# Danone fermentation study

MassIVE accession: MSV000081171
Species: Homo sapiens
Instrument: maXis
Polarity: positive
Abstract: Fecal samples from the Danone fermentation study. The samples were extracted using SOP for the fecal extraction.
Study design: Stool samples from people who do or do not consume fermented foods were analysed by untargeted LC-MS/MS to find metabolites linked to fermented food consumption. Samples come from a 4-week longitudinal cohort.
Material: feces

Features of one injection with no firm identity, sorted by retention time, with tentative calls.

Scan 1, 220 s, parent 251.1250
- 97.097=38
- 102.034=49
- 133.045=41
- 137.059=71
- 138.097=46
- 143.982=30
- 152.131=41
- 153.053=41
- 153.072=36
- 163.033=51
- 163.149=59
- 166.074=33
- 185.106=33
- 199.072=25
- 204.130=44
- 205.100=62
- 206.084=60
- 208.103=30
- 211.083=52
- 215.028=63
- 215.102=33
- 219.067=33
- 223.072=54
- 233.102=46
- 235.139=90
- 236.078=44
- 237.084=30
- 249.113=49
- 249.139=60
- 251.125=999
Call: Ion formula probably C12H20NaO4+. This scan alone may not settle the call.

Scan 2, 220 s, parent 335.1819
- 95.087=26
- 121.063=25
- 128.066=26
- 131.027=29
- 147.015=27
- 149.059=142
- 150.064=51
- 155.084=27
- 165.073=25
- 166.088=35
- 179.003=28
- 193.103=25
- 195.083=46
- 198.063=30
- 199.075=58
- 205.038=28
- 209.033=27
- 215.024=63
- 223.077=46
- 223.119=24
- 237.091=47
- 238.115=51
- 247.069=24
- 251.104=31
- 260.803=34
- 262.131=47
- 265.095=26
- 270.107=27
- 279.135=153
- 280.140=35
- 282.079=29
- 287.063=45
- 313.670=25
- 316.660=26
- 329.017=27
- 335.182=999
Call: Ion formula probably C17H28NaO5+. This ion alone may not settle the call.

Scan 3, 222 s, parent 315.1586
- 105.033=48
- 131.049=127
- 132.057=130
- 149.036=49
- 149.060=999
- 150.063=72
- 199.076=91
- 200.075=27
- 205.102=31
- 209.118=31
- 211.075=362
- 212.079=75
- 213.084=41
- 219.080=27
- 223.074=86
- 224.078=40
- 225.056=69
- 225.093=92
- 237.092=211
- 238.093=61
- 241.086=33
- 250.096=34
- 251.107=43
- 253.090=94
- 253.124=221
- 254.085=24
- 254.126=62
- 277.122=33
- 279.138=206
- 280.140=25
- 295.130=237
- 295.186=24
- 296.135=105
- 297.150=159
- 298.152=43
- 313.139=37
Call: C19H23O4+; most likely C19H22O4 as [M+H]+. No structure assigned. This scan alone may not settle the call.
Annotated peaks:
- 105.033 = C7H5O+
- 131.049 = C9H7O+
- 132.057 = C9H8O+•
- 149.060 = C9H9O2+
- 199.076 = C13H11O2+
- 211.075 = C14H11O2+
- 237.092 = C16H13O2+ (loss of C3H10O2)
- 251.107 = C17H15O2+ (loss of C2H8O2)
- 279.138 = C19H19O2+ (loss of 2 H2O)
Structure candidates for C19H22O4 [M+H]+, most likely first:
- Oc1ccc2cc1-c1cc(ccc1O)CCC(O)CC(O)CC2 (0.25)
- none of these (0.75)

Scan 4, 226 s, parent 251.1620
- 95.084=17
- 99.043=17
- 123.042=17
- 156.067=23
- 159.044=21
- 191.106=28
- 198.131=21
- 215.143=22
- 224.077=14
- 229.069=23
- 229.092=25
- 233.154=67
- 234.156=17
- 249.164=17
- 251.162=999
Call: Ion formula probably C13H24NaO3+. This scan alone may not settle the call.

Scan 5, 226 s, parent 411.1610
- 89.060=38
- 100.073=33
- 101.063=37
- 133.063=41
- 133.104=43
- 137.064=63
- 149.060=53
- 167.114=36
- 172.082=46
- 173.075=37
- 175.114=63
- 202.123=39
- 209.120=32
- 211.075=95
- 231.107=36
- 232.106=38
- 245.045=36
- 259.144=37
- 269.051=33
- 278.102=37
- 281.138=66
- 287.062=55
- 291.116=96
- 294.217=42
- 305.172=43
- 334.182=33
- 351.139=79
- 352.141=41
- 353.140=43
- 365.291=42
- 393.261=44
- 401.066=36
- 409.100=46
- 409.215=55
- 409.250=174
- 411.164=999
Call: Ion formula probably C18H28NaO9+. This scan alone may not settle the call.

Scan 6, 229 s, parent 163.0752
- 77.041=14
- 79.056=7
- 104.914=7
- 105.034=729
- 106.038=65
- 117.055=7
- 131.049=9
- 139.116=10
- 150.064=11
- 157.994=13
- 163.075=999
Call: Composition C10H11O2+; not identified further. This scan alone may not settle the call.
Annotated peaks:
- 105.034 = C7H5O+ (loss of C3H6O)
- 163.075 = C10H11O2+ precursor
Structure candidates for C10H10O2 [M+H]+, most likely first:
- Benzoylacetone, CC(=O)CC(=O)c1ccccc1 (0.37)
- Allyl benzoate, C=CCOC(=O)c1ccccc1 (0.16)
- none of these (0.47)

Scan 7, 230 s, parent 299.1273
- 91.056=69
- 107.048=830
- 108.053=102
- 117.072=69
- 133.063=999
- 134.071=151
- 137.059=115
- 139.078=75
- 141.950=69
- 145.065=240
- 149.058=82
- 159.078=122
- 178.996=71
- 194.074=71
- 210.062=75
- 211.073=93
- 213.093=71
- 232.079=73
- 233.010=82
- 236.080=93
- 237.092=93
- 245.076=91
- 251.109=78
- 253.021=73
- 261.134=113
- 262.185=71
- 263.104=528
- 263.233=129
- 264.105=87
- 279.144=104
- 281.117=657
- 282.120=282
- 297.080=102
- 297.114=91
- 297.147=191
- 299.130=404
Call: Tentatively Enterolactone, O=C1OCC(Cc2cccc(O)c2)C1Cc1cccc(O)c1 (C18H18O4, [M+H]+).

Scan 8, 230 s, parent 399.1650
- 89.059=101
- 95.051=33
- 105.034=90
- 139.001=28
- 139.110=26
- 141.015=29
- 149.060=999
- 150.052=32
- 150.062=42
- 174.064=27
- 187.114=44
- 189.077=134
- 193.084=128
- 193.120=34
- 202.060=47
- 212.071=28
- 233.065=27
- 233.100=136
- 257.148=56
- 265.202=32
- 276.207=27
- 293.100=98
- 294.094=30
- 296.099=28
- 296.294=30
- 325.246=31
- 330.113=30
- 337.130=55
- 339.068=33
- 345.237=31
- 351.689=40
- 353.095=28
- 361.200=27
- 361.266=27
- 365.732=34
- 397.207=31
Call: Ion formula probably C19H27O9+. This scan alone may not settle the call.
Annotated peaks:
- 89.059 = C4H9O2+
- 105.034 = C7H5O+
- 149.060 = C9H9O2+
- 293.100 = C15H17O6+

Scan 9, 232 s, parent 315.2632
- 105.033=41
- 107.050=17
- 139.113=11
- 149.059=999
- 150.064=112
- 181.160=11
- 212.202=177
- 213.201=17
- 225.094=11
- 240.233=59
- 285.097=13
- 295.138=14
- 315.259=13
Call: Likely carboxymethyl-[3-(decanoylamino)propyl]-dimethylazanium, CCCCCCCCCC(=O)NCCC[N+](C)(C)CC(=O)O (C17H34N2O3, [M+H]+).
Annotated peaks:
- 105.033 = C7H5O+
- 149.059 = C9H9O2+
- 240.233 = C15H30NO+ (loss of C2H5NO2)
Structure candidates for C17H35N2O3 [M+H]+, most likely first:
- carboxymethyl-[3-(decanoylamino)propyl]-dimethylazanium, CCCCCCCCCC(=O)NCCC[N+](C)(C)CC(=O)O (0.72)
- none of these (0.28)

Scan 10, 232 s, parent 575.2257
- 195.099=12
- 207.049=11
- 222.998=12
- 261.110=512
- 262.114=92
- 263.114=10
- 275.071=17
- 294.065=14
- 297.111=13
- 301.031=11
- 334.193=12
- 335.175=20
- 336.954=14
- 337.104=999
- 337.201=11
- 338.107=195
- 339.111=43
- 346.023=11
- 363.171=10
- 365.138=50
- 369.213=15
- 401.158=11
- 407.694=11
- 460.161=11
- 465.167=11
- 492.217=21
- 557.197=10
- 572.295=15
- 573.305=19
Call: Ion formula probably C31H36NaO9+.
Annotated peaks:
- 261.110 = C13H18NaO4+
- 337.104 = C18H18NaO5+
- 365.138 = C22H21O5+

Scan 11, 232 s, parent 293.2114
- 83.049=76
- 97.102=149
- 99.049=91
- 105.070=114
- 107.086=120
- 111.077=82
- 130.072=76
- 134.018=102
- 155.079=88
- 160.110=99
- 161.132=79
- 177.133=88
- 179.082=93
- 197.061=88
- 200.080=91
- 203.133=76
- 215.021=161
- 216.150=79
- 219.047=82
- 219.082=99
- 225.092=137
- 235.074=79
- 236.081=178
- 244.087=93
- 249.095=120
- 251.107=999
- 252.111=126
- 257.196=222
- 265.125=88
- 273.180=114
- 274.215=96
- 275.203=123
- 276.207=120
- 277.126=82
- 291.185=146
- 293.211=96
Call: Ion formula probably C18H29O3+. Much of the strong signal is not assigned to this ion.

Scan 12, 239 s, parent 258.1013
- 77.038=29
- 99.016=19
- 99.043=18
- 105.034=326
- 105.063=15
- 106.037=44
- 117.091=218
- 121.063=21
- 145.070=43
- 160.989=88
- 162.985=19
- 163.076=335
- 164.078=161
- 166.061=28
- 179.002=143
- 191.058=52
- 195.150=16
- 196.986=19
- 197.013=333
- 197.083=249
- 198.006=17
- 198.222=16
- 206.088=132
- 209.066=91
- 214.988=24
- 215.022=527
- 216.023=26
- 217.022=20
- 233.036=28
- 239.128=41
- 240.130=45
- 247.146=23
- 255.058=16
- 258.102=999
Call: Reads as calcium adduct ion (CaC10H20NO4+).

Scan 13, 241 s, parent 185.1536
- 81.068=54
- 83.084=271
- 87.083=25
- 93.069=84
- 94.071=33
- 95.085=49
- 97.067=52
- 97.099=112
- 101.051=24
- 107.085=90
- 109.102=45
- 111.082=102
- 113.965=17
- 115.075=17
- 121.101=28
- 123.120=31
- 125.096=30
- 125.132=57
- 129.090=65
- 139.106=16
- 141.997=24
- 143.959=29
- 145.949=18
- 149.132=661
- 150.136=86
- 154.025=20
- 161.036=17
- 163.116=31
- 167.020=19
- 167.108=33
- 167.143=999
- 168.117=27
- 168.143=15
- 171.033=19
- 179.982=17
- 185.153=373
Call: Composition C11H21O2+; not identified further. This scan alone may not settle the call.
Annotated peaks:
- 93.069 = C7H9+ (loss of C4H12O2)
- 95.085 = C7H11+ (loss of C4H10O2)
- 107.085 = C8H11+ (loss of C3H10O2)
- 125.132 = C9H17+ (loss of C2H4O2)
- 129.090 = C7H13O2+ (loss of C4H8)
- 149.132 = C11H17+ (loss of 2 H2O)
- 167.143 = C11H19O+ (loss of H2O)
- 185.153 = C11H21O2+ precursor

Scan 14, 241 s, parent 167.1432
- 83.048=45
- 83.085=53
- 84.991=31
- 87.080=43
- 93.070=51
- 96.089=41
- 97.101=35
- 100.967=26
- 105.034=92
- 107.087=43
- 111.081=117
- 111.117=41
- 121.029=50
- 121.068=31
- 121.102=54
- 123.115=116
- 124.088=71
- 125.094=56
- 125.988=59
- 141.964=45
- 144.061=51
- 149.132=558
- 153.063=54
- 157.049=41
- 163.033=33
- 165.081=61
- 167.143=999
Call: Composition C11H19O+; not identified further.
Annotated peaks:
- 83.048 = C5H7O+ (loss of C6H12)
- 83.085 = C6H11+ (loss of C5H8O)
- 87.080 = C5H11O+ (loss of C6H8)
- 93.070 = C7H9+ (loss of C4H10O)
- 97.101 = C7H13+ (loss of C4H6O)
- 111.117 = C8H15+ (loss of C3H4O)
- 149.132 = C11H17+ (loss of H2O)
- 167.143 = C11H19O+ precursor
Structure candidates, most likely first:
- gamma-Undecalactone, CCCCCCCC1CCC(=O)O1 as [M+H-H2O]+ (0.26)
- 3-methyl-2-pentylidenecyclopentan-1-one, CCCCC=C1C(=O)CCC1C as [M+H]+ (0.12)
- 6-butyl-5-methylcyclohex-2-en-1-one, CCCCC1C(=O)C=CCC1C as [M+H]+ (0.09)
- delta-Undecalactone, CCCCCCC1CCCC(=O)O1 as [M+H-H2O]+ (0.07)
- none of these (0.46)

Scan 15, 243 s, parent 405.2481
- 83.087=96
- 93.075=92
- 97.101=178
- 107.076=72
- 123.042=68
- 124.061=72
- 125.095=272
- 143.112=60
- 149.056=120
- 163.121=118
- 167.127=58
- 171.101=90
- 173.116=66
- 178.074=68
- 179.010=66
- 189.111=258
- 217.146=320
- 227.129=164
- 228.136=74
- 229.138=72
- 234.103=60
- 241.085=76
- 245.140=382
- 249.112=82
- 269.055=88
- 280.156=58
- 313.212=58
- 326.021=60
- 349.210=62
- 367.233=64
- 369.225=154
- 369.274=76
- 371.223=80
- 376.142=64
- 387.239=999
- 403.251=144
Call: Ion formula probably C20H37O8+.
Annotated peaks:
- 97.101 = C7H13+
- 171.101 = C9H15O3+
- 189.111 = C9H17O4+
- 227.129 = C12H19O4+
- 367.233 = C17H35O8+ (loss of C3H2)
- 369.225 = C20H33O6+ (loss of 2 H2O)
- 387.239 = C20H35O7+ (loss of H2O)
